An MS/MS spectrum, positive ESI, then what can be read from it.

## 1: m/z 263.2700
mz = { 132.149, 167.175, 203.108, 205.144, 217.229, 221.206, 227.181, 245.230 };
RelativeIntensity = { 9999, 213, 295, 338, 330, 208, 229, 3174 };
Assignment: Ion formula probably C14H35N2O2+. This scan alone may not settle the call. Much of the strong signal is not assigned to this ion. It comes off at 8.5 min.

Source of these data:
Mass spectrometer: LTQ Velos ETD
Sample: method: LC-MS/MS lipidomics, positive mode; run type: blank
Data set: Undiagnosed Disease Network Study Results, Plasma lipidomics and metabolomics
